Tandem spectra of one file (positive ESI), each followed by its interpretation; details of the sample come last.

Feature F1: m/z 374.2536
{115.0757, 811} = C6H11O2+ / {159.1170, 296} = C12H15+ / {173.0963, 291} = C12H13O+ / {175.1120, 462} = C12H15O+ / {177.1275, 274} = C12H17O+ / {205.1226, 401} = C13H17O2+ / {211.1484, 483} = C16H19+ / {215.1430, 360} / {229.1587, 780} = C16H21O+ / {233.1534, 268} / {239.1433, 330} / {247.1693, 392} = C16H23O2+ / {257.1537, 999} / {265.1801, 266} = C16H25O3+ / {275.1641, 921} / {289.1799, 865} / {293.1754, 372} = C17H25O4+ (C2H11NO2 lost) / {307.1894, 527}
Call: Likely formula C19H32O6 ([M+NH4]+, ion C19H36NO6+). Estimated probability 0.97. Retention 9.3 min.

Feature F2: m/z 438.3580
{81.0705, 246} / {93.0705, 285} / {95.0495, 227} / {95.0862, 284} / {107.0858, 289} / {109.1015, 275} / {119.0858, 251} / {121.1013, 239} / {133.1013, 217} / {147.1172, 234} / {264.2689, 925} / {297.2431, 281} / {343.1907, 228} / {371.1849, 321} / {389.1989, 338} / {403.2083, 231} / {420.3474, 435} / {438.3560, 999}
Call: Small ions: 147.1172 C11H15+, 121.1013 C9H13+, 119.0858 C9H11+, 109.1015 C8H13+, 107.0858 C8H11+, 95.0862 C7H11+, 95.0495 C6H7O+, 93.0705 C7H9+, 81.0705 C6H9+. Formula: undetermined. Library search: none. Retention 9.5 min.

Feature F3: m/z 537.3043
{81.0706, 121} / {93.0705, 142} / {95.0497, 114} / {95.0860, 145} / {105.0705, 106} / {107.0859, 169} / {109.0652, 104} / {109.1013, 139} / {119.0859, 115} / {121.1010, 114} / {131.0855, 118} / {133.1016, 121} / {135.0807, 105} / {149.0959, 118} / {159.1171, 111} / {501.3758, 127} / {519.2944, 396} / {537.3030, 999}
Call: Small ions: 159.1171 C12H15+, 135.0807 C9H11O+, 119.0859 C9H11+, 109.1013 C8H13+, 109.0652 C7H9O+, 107.0859 C8H11+, 105.0705 C8H9+, 95.0860 C7H11+, 95.0497 C6H7O+, 93.0705 C7H9+, 81.0706 C6H9+. Ranked ion formulas (unconfirmed): C27H46NaO9+ (81% of fragment height). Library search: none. Retention 9.7 min.

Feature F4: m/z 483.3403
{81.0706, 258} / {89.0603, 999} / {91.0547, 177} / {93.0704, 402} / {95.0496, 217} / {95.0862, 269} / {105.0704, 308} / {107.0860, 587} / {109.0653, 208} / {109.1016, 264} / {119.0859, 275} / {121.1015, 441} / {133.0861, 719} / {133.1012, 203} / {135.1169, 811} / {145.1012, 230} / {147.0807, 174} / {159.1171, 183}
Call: Small ions: 159.1171 C12H15+, 147.0807 C10H11O+, 135.1169 C10H15+, 121.1015 C9H13+, 119.0859 C9H11+, 109.1016 C8H13+, 109.0653 C7H9O+, 107.0860 C8H11+, 105.0704 C8H9+, 95.0862 C7H11+, 95.0496 C6H7O+, 93.0704 C7H9+, 91.0547 C7H7+, 89.0603 C4H9O2+, 81.0706 C6H9+. Possible markers: 91.0547 (benzyl or tropylium), 89.0603 (polyethylene glycol unit). Formula: undetermined. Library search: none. Retention 9.7 min.

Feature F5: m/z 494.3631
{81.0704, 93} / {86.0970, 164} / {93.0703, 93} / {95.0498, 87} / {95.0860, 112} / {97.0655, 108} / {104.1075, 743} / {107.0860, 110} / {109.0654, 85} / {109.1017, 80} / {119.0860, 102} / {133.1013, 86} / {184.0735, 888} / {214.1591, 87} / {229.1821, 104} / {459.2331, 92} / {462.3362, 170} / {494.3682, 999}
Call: Small ions: 119.0860 C9H11+, 109.1017 C8H13+, 109.0654 C7H9O+, 107.0860 C8H11+, 104.1075 C5H14NO+, 97.0655 C6H9O+, 95.0860 C7H11+, 95.0498 C6H7O+, 93.0703 C7H9+, 86.0970 C5H12N+, 81.0704 C6H9+. Possible markers: 104.1075 (choline). Formula: undetermined. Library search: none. Retention 10.0 min.

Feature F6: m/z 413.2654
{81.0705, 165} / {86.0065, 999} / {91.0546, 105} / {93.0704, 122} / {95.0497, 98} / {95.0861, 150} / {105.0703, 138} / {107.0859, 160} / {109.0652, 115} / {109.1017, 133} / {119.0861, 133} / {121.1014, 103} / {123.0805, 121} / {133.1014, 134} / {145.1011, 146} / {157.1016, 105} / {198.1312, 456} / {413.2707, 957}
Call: Small ions: 157.1016 C12H13+, 121.1014 C9H13+, 119.0861 C9H11+, 109.1017 C8H13+, 109.0652 C7H9O+, 107.0859 C8H11+, 105.0703 C8H9+, 95.0861 C7H11+, 95.0497 C6H7O+, 93.0704 C7H9+, 91.0546 C7H7+, 81.0705 C6H9+. Formula: undetermined. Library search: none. Retention 10.1 min.

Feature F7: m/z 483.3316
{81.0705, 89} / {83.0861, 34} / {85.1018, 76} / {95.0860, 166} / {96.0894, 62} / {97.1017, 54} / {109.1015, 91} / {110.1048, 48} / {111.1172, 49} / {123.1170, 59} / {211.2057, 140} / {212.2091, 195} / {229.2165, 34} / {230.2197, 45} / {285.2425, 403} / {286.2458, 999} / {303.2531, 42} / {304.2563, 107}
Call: Ion formula C27H47O7+; adduct and structure open. This scan alone may not settle the call. Much of the strong signal is not assigned to this ion. Retention 10.1 min.

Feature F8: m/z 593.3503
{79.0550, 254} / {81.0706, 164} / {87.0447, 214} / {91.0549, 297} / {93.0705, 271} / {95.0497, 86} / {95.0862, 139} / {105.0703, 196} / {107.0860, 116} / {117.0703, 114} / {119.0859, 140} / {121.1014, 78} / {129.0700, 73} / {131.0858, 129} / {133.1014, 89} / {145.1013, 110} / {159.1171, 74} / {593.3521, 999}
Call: Small ions: 159.1171 C12H15+, 131.0858 C10H11+, 129.0700 C10H9+, 121.1014 C9H13+, 119.0859 C9H11+, 117.0703 C9H9+, 107.0860 C8H11+, 105.0703 C8H9+, 95.0862 C7H11+, 95.0497 C6H7O+, 93.0705 C7H9+, 91.0549 C7H7+, 87.0447 C4H7O2+, 81.0706 C6H9+, 79.0550 C6H7+. Possible markers: 91.0549 (benzyl or tropylium). Formula: undetermined. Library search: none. Retention 10.2 min.

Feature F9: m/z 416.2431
{81.0705, 474} = C6H9+ / {93.0704, 301} = C7H9+ / {95.0861, 591} = C7H11+ / {107.0859, 377} = C8H11+ / {109.1016, 430} = C8H13+ / {119.0859, 321} = C9H11+ / {121.1015, 362} = C9H13+ / {123.1171, 226} = C9H15+ / {133.1013, 261} / {135.1171, 269} = C10H15+ / {137.1325, 291} = C10H17+ / {145.1013, 226} / {191.1795, 589} = C14H23+ / {283.2834, 232} / {354.2420, 284} / {380.2221, 234} / {398.2330, 999} / {416.2440, 995} = C24H34NO5+ precursor
Call: Ion formula C24H34NO5+; adduct and structure open. Estimated probability 0.99. Retention 10.3 min.

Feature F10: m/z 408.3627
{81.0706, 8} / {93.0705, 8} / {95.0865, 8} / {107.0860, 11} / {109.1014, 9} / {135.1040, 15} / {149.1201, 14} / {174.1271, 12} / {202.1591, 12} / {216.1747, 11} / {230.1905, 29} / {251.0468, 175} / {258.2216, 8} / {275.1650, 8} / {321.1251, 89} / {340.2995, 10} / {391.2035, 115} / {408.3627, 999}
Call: Small ions: 109.1014 C8H13+, 107.0860 C8H11+. Formula: undetermined. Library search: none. Retention 10.5 min.

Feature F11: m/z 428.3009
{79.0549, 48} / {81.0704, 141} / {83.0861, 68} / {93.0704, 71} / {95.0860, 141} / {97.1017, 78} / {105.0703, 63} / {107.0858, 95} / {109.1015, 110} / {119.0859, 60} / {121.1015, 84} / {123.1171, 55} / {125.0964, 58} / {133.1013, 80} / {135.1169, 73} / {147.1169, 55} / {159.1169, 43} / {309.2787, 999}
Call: Likely formula C23H38O6 ([M+NH4]+, ion C23H42NO6+). Retention 10.5 min.

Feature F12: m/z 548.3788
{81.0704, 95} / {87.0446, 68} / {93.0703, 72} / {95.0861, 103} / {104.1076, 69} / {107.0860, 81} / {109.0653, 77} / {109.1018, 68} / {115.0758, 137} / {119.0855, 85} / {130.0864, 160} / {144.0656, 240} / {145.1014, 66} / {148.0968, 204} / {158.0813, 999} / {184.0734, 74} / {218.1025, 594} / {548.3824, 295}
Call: Small ions: 144.0656 C6H10NO3+, 130.0864 C6H12NO2+, 115.0758 C6H11O2+, 109.1018 C8H13+, 109.0653 C7H9O+, 107.0860 C8H11+, 104.1076 C5H14NO+, 95.0861 C7H11+, 93.0703 C7H9+, 87.0446 C4H7O2+, 81.0704 C6H9+. Formula: undetermined. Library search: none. Retention 10.5 min.

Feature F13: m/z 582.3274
{81.0342, 328} = C5H5O+ / {81.0705, 220} = C6H9+ / {95.0861, 257} = C7H11+ / {105.0702, 196} = C8H9+ / {107.0859, 295} = C8H11+ / {109.0652, 231} = C7H9O+ / {109.1014, 234} = C8H13+ / {119.0859, 226} = C9H11+ / {121.1015, 219} = C9H13+ / {133.1014, 216} / {145.1015, 253} / {147.0804, 195} = C10H11O+ / {159.1167, 212} = C12H15+ / {173.1326, 237} = C13H17+ / {184.0733, 239} = C9H12O4+• / {221.1160, 233} / {457.2588, 315} / {533.2743, 999}
Call: Likely formula C30H44O10 ([M+NH4]+, ion C30H48NO10+). Estimated probability 0.95. Retention 10.6 min.

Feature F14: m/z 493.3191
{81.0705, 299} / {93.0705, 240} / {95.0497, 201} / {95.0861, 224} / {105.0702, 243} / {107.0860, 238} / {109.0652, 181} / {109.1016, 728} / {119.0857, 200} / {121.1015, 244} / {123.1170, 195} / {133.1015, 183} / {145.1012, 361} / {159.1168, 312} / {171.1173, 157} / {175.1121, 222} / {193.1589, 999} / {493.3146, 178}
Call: Small ions: 171.1173 C13H15+, 123.1170 C9H15+, 121.1015 C9H13+, 119.0857 C9H11+, 109.1016 C8H13+, 109.0652 C7H9O+, 107.0860 C8H11+, 105.0702 C8H9+, 95.0861 C7H11+, 95.0497 C6H7O+, 93.0705 C7H9+, 81.0705 C6H9+. Formula: undetermined. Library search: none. Retention 10.7 min.

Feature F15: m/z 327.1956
{79.0548, 108} = C6H7+ / {81.0706, 230} = C6H9+ / {93.0704, 160} = C7H9+ / {95.0860, 211} = C7H11+ / {101.0603, 297} = C5H9O2+ / {105.0704, 121} = C8H9+ / {107.0860, 160} = C8H11+ / {109.1017, 168} = C8H13+ / {119.0859, 132} = C9H11+ / {121.1016, 167} = C9H13+ / {129.0550, 135} = C6H9O3+ / {133.1010, 146} / {135.1167, 133} = C10H15+ / {231.2108, 115} / {249.2213, 219} / {277.2163, 999} / {295.1688, 201} / {327.1957, 311} = C21H27O3+ precursor
Call: Tentative composition C21H27O3+. Estimated probability 0.72. Retention 10.7 min.

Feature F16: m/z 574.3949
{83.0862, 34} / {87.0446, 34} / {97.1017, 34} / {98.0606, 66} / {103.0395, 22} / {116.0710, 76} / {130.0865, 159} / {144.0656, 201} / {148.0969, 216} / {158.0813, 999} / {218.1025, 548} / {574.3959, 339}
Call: Small ions: 144.0656 C6H10NO3+, 130.0865 C6H12NO2+, 116.0710 C5H10NO2+, 98.0606 C5H8NO+. Formula: undetermined. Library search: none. Retention 10.8 min.

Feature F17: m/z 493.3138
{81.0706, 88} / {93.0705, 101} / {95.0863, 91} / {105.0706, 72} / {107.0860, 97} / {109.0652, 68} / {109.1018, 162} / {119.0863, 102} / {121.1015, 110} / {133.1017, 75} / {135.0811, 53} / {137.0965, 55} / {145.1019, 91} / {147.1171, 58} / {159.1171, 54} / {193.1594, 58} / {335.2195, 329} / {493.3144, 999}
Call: Small ions: 159.1171 C12H15+, 147.1171 C11H15+, 137.0965 C9H13O+, 135.0811 C9H11O+, 121.1015 C9H13+, 119.0863 C9H11+, 109.1018 C8H13+, 109.0652 C7H9O+, 107.0860 C8H11+, 105.0706 C8H9+, 95.0863 C7H11+, 93.0705 C7H9+, 81.0706 C6H9+. Formula: undetermined. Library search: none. Retention 10.8 min.

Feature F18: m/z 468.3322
{81.0705, 139} = C6H9+ / {83.0498, 139} = C5H7O+ / {85.1019, 153} = C6H13+ / {89.0603, 999} / {95.0862, 165} = C7H11+ / {97.0653, 87} = C6H9O+ / {107.0860, 90} = C8H11+ / {109.1017, 121} = C8H13+ / {119.0858, 134} = C9H11+ / {121.1014, 90} = C9H13+ / {133.0863, 537} / {133.1009, 120} / {135.1167, 123} = C10H15+ / {143.0704, 645} = C7H11O3+ / {175.1484, 84} = C13H19+ / {177.1124, 168} / {283.1755, 364} / {433.2947, 460}
Call: Likely formula C26H42O6 ([M+NH4]+, ion C26H46NO6+). Estimated probability 0.88. Retention 10.8 min.

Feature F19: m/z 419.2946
{81.0705, 311} = C6H9+ / {83.0861, 256} = C6H11+ / {95.0860, 412} = C7H11+ / {97.1017, 170} = C7H13+ / {105.0703, 321} = C8H9+ / {109.1017, 323} = C8H13+ / {119.0859, 113} = C9H11+ / {157.1017, 128} = C12H13+ / {207.1176, 128} = C16H15+ / {209.1332, 134} = C16H17+ / {221.1330, 118} = C17H17+ / {235.1120, 239} = C17H15O+ / {235.1492, 122} = C18H19+ / {261.1282, 161} = C19H17O+ / {261.1636, 116} / {263.1437, 243} = C19H19O+ / {401.2837, 999} / {419.2958, 255} = C29H39O2+ precursor
Call: Ion formula C29H39O2+; adduct and structure open. Estimated probability 0.91. Retention 11.4 min.

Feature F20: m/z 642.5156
{83.0862, 71} = C6H11+ / {85.1019, 160} = C6H13+ / {87.0448, 83} = C4H7O2+ / {89.0604, 999} = C4H9O2+ / {97.1018, 73} = C7H13+ / {109.1013, 46} = C8H13+ / {111.1174, 44} = C8H15+ / {117.0916, 66} = C6H13O2+ / {133.0862, 599} / {146.8375, 35} / {177.1120, 184} = C8H17O4+ / {281.1902, 44} / {299.2961, 55} = C19H39O2+ / {327.2012, 38} / {343.3178, 35} / {415.2506, 36} / {625.4871, 73}
Call: Tentatively CCCCCCCCCCCCCCCOCCOCCOCCOCCOCCOCCOCCOCCOCCO or a related isomer (C33H68O10, [M+NH4]+). Class: Organooxygen compounds. Estimated probability 0.51. Retention 11.5 min.
Chance of each structure for C33H68O10 [M+NH4]+: CCCCCCCCCCCCCCCOCCOCCOCCOCCOCCOCCOCCOCCOCCO 0.51 | none of these 0.49

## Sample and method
Source given for the study: environmental samples
MS platform: Q Exactive
Study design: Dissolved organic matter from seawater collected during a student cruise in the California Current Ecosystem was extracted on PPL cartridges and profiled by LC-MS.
Extract: solid-phase extraction, PPL cartridge
Setting: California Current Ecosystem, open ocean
Material: seawater dissolved organic matter
Data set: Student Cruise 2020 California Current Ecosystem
